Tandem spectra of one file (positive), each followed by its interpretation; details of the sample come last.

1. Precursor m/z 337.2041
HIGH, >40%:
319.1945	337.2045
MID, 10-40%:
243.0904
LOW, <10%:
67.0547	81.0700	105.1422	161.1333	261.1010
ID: Losses from the precursor: H2O to 319.1945. By mass alone: 81.0700 C6H9+, 67.0547 C5H7+. Elutes at 6.5 min.

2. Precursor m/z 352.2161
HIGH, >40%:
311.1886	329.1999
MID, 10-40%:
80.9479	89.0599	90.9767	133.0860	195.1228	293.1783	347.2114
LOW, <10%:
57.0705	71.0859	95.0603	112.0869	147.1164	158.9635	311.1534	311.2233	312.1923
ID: By mass alone: 133.0860 C6H13O3+, 112.0869 C5H10N3+, 95.0603 C5H7N2+, 89.0599 C4H9O2+, 71.0859 C5H11+. Often a marker: 89.0599 (polyethylene glycol unit); isomers are possible. Elutes at 6.1 min.

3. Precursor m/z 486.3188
HIGH, >40%:
486.3191 [C27H45NNaO5+ precursor]
MID, 10-40%:
204.0634 [C9H11NNaO3+]
LOW, <10%:
90.9767	220.9355	304.2607 [C18H35NNaO+]	313.2736 [C19H37O3+]	323.2555 [C18H36NaO3+]	350.8921	468.3093 [C27H43NNaO4+]
ID: Ion C27H45NNaO5+, likely [M+Na]+ of C27H45NO5; structure open. Confidence 0.79. Elutes at 6.3 min.

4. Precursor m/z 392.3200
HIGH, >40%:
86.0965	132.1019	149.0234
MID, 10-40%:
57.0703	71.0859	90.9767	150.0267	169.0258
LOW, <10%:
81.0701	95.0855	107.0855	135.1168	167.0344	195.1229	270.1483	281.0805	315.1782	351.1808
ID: By mass alone: 132.1019 C6H14NO2+, 86.0965 C5H12N+, 81.0701 C6H9+, 71.0859 C5H11+, 57.0703 C4H9+. Often a marker: 86.0965 (leucine or isoleucine immonium); isomers are possible. Elutes at 6.4 min.

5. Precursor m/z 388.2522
HIGH, >40%:
126.0219 [C2H8NO3S+]
MID, 10-40%:
81.0703 [C6H9+]
LOW, <10%:
67.0546 [C5H7+]	85.0286 [C4H5O2+]	86.9263	89.0598	90.9767	95.0853 [C7H11+]	120.0035	133.0862	137.0081	137.1318 [C10H17+]	231.8566
ID: Likely the lipid FA 18:2 amide of taurine (C20H37NO4S, [M+H]+). Confidence 0.75. Elutes at 6.1 min.

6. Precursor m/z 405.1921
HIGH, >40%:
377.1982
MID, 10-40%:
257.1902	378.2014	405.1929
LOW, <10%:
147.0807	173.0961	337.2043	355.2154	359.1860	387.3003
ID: Formula candidates: C23H25N4O3+ (63% of fragment height). Top candidate: [M+H]+ of C23H24N4O3. Under C23H25N4O3+: fragments: 377.1982 C22H25N4O2+, 359.1860 C22H23N4O+, 173.0961 C12H13O+. Losses from the precursor: CO to 377.1982. Elutes at 6.4 min.

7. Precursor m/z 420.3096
HIGH, >40%:
85.0286 [C4H5O2+]	420.3109 [C23H43NNaO4+ precursor]
MID, 10-40%:
80.9479	90.9769	216.9231
LOW, <10%:
60.0813 [C3H10N+]	67.0547 [C5H7+]	81.0702 [C6H9+]	95.0859 [C7H11+]	107.1222	141.0823	158.9644	242.2323	254.8024	402.3396	403.3429
ID: A weak lead: CAR 16:1, C23H43NO4, [M+Na]+. This ion alone may not settle the call. Confidence 0.60. Elutes at 5.9 min.

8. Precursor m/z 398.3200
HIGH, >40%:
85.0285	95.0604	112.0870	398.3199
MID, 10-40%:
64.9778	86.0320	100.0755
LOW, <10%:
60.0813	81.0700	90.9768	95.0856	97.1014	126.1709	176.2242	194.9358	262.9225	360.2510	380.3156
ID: By mass alone: 112.0870 C5H10N3+, 100.0755 C5H10NO+, 97.1014 C7H13+, 95.0856 C7H11+, 95.0604 C5H7N2+, 85.0285 C4H5O2+, 60.0813 C3H10N+. Often a marker: 85.0285 (the acylcarnitine marker); isomers are possible. Elutes at 6.0 min.

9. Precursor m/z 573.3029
HIGH, >40%:
313.2732 [C19H37O3+]
MID, 10-40%:
57.0704 [C4H9+]	71.0858 [C5H11+]	155.0105 [C3H8O5P+]	314.2763
LOW, <10%:
81.0701 [C6H9+]	83.0856 [C6H11+]	85.1013 [C6H13+]	89.0597 [C4H9O2+]	95.0857 [C7H11+]	97.1011	98.9843 [H4O4P+]	109.1011 [C8H13+]
ID: Likely the lipid LPI 16:0 (C25H49O12P, [M+H]+). Confidence 0.78. Elutes at 5.9 min.

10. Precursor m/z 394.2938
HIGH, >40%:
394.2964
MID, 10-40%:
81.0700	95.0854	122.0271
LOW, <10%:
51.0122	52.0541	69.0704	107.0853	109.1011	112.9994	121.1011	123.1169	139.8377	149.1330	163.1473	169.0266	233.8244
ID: By mass alone: 149.1330 C11H17+, 123.1169 C9H15+, 121.1011 C9H13+, 109.1011 C8H13+, 107.0853 C8H11+, 95.0854 C7H11+, 81.0700 C6H9+, 69.0704 C5H9+. Elutes at 6.3 min.

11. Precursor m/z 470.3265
HIGH, >40%:
85.0286 [C4H5O2+]
MID, 10-40%:
60.0813 [C3H10N+]	67.0545 [C5H7+]	81.0701 [C6H9+]	91.0540 [C7H7+]	129.9877	470.3299 [C29H44NO4+ precursor]
LOW, <10%:
69.0705	79.0547 [C6H7+]	93.0702 [C7H9+]	95.0856 [C7H11+]	107.0856	117.0700	119.0859	131.0857 [C10H11+]	197.9752	265.9624	447.3510
ID: A weak lead: CAR 22:7, C29H43NO4, [M+H]+. Confidence 0.74. Elutes at 6.3 min.

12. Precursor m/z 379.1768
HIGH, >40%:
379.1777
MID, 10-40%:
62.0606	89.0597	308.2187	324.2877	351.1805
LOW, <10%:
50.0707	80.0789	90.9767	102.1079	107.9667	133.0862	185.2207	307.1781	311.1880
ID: By mass alone: 133.0862 C6H13O3+, 89.0597 C4H9O2+, 62.0606 C2H8NO+. Often a marker: 133.0862 (polyethylene glycol unit), 89.0597 (polyethylene glycol unit); isomers are possible. Elutes at 6.2 min.

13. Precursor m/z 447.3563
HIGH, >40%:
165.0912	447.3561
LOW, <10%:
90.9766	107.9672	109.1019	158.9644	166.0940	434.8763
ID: Formula candidates: C27H47N2O3+ (46% of fragment height). Elutes at 5.9 min.

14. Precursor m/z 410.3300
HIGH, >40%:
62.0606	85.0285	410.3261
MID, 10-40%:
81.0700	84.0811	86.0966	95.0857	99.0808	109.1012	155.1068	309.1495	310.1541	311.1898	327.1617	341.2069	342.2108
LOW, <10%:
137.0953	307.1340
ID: By mass alone: 155.1068 C9H15O2+, 109.1012 C8H13+, 99.0808 C6H11O+, 95.0857 C7H11+, 86.0966 C5H12N+, 85.0285 C4H5O2+, 84.0811 C5H10N+, 81.0700 C6H9+, 62.0606 C2H8NO+. Often a marker: 84.0811 (lysine or pipecolate immonium); isomers are possible. Elutes at 6.2 min.

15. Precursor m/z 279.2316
HIGH, >40%:
67.0546 [C5H7+]	80.9481	81.0700 [C6H9+]	95.0856 [C7H11+]	109.1015 [C8H13+]	149.0234	279.2316 [C18H31O2+ precursor]
MID, 10-40%:
69.0702 [C5H9+]	79.0546 [C6H7+]	90.9767	107.0856 [C8H11+]	113.0962 [C7H13O+]	123.1168 [C9H15+]	204.0434
LOW, <10%:
57.0705 [C4H9+]	85.1014 [C6H13+]	133.1014 [C10H13+]	137.1326 [C10H17+]
ID: A weak lead: FA 18:2;O, C18H32O3, [M+H-H2O]+. Confidence 0.54. Elutes at 6.0 min.

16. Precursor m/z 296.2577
HIGH, >40%:
57.0704 [C4H9+]	69.0703 [C5H9+]	71.0858 [C5H11+]	81.0701 [C6H9+]	83.0857 [C6H11+]	95.0857 [C7H11+]	97.1012 [C7H13+]	121.1014 [C9H13+]	135.1171 [C10H15+]	149.1329 [C11H17+]	163.1483 [C12H19+]	219.2108 [C16H27+]	232.9282	237.2216 [C16H29O+]	250.9393
MID, 10-40%:
85.1013 [C6H13+]	97.0650 [C6H9O+]	109.1014 [C8H13+]
ID: Best ion formula, uncertain: C18H34NO2+. Confidence 0.74. Elutes at 6.2 min.

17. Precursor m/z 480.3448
HIGH, >40%:
308.2943 [C20H38NO+]
MID, 10-40%:
104.1070 [C5H14NO+]	309.2982
LOW, <10%:
86.0965	184.0734 [C5H15NO4P+]	480.3432 [C24H51NO6P+ precursor]
ID: Ion C24H51NO6P+, likely [M+H]+ of C24H50NO6P; structure open. Likely class: Glycerophospholipids. Confidence 0.89. Elutes at 6.1 min.

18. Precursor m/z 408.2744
HIGH, >40%:
129.0658	130.0500 [C5H8NO3+]
MID, 10-40%:
80.9480	83.0605	84.0446 [C4H6NO+]	90.9766	147.0768
LOW, <10%:
67.0546 [C5H7+]	81.0700 [C6H9+]	95.0854 [C7H11+]	101.0709	102.0548	133.0647	148.0603 [C5H10NO4+]	155.0105	220.9347	263.2368	341.2075
ID: A weak lead: FA 18:3 amide of glutamic acid, C23H37NO5, [M+H]+. Confidence 0.50. Elutes at 6.4 min.

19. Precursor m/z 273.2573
HIGH, >40%:
90.9767	95.0858 [C7H11+]	273.2561 [C20H33+ precursor]
MID, 10-40%:
57.0234	57.0703 [C4H9+]	69.0703 [C5H9+]	81.0699 [C6H9+]	83.0858 [C6H11+]	88.0759	95.8904	106.0864	121.1014 [C9H13+]	123.1171 [C9H15+]	149.1329 [C11H17+]	163.1478 [C12H19+]	256.2649
ID: Best ion formula, uncertain: C20H33+. Confidence 0.66. Elutes at 6.5 min.

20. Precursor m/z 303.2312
HIGH, >40%:
113.0598 [C6H9O2+]	180.1024
MID, 10-40%:
81.0703 [C6H9+]	90.9769	91.0542 [C7H7+]	95.0858 [C7H11+]	119.0856 [C9H11+]	124.0757	303.2316 [C20H31O2+ precursor]
LOW, <10%:
87.0975	93.0698 [C7H9+]	105.0700 [C8H9+]	131.0856 [C10H11+]	145.1010 [C11H13+]	183.1179	201.1640 [C15H21+]	228.9783	231.7434
ID: Ion formula C20H31O2+; adduct and structure open. Confidence 0.93. Elutes at 6.3 min.
Candidates for C20H30O2 [M+H]+, with the chance of each: 0.06 Stenbolone, CC1=CC2(C)C(CCC3C2CCC2(C)C(O)CCC32)CC1=O; 0.04 CC1CCC2C3CCC4=CC(=O)C(O)CC4(C)C3CCC12C; 0.90 none of these

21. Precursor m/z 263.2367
HIGH, >40%:
67.0546 [C5H7+]	81.0700 [C6H9+]	95.0856 [C7H11+]	109.1013 [C8H13+]	245.2265 [C18H29+]	263.2368 [C18H31O+ precursor]
MID, 10-40%:
93.0701 [C7H9+]	107.0856 [C8H11+]	119.0857 [C9H11+]	121.1012 [C9H13+]	123.1169 [C9H15+]	133.1013 [C10H13+]	135.1168 [C10H15+]	147.1166 [C11H15+]	149.1323 [C11H17+]	161.1329 [C12H17+]	165.1640 [C12H21+]	175.1480 [C13H19+]
ID: Ion formula C18H31O+; adduct and structure open. Likely class: Fatty Acyls. Confidence 1.00. Elutes at 6.5 min.

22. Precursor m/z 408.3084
HIGH, >40%:
86.0966 [C5H12N+]	128.1071 [C7H14NO+]	145.1337	148.0606 [C5H10NO4+]
MID, 10-40%:
80.9481	84.0444 [C4H6NO+]	90.9768	130.0498 [C5H8NO3+]	341.2086	408.3103 [C22H43NNaO4+ precursor]
LOW, <10%:
81.0695 [C6H9+]	94.0225	95.9488	102.0549 [C4H8NO2+]	107.0858 [C8H11+]	220.9361	367.3676
ID: Best ion formula, uncertain: C22H43NNaO4+. This ion alone may not settle the call. Confidence 0.88. Elutes at 6.3 min.

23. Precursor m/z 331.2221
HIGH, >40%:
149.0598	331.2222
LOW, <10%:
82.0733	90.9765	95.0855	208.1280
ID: Formula candidates: C16H31N2O5+ (56% of fragment height). By mass alone: 95.0855 C7H11+. Elutes at 6.5 min.

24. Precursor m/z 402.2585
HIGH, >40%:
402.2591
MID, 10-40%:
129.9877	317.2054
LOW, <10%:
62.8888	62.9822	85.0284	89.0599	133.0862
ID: By mass alone: 133.0862 C6H13O3+, 89.0599 C4H9O2+, 85.0284 C4H5O2+. Often a marker: 133.0862 (polyethylene glycol unit), 89.0599 (polyethylene glycol unit); isomers are possible. Elutes at 6.1 min.

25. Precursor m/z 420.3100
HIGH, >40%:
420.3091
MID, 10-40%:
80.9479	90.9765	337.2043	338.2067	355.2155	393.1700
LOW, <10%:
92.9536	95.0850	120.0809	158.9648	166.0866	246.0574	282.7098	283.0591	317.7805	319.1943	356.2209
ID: By mass alone: 166.0866 C9H12NO2+, 120.0809 C8H10N+, 95.0850 C7H11+. Often a marker: 120.0809 (phenylalanine immonium); isomers are possible. Elutes at 6.5 min.

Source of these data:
Species: Homo sapiens
Acquired on: Q Exactive
Preparation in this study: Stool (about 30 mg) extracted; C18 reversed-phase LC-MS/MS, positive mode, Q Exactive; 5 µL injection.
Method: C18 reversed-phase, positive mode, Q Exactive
Material: feces
Clinical group: inflammatory bowel disease
Title: SEED - Hyperbaric
